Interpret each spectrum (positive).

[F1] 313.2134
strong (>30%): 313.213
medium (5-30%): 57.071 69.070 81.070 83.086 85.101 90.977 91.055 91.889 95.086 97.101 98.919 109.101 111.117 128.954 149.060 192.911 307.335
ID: Ion formula probably C16H34KO3+. Another ion of the same compound would help confirm this. RT 6.2 min.

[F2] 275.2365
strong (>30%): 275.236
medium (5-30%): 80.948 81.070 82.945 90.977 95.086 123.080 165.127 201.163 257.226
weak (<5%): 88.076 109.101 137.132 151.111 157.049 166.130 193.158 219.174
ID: Neutral losses: H2O to 257.226, C4H8 to 219.174. Ion C19H31O+, likely [M+H]+ of C19H30O; structure open. RT 6.7 min.
Candidates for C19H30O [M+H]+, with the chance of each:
  CC1(C)CCCC2(C)C1CCC1CC3CC12CCC3=O 0.09
  CC12CCCC1C1CCC3CC(=O)CCC3(C)C1CC2 0.05
  CC12CCC3C(CCC4CCCCC43C)C1CC=C2O 0.04
  CC1=CC(=O)C2CCC3C(C)(C)CCCC3(C)C2CC1 0.04
  none of these 0.78

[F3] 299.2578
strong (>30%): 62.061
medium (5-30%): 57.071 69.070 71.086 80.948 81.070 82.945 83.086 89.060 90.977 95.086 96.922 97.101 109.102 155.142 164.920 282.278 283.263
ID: Ion formula C18H35O3+; adduct and structure open. A better scan would help confirm this. Much of the strong signal is not assigned to this ion. RT 6.1 min.

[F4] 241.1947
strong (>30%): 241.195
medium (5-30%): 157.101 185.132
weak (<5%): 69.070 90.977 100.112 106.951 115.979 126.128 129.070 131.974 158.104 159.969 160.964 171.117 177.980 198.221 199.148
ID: Neutral losses: C4H8 to 185.132. Ion formula probably C18H25+. RT 5.9 min.

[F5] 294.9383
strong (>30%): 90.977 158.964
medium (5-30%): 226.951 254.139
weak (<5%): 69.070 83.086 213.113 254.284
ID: Reads as inorganic or metal-containing ion. RT 8.3 min.

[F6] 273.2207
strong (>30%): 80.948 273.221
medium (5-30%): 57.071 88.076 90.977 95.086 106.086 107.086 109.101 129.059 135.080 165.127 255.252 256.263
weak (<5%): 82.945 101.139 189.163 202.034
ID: Ion formula probably C19H29O+. RT 6.5 min.

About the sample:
Organism: Homo sapiens
MS platform: Q Exactive
Material: blood plasma
Title: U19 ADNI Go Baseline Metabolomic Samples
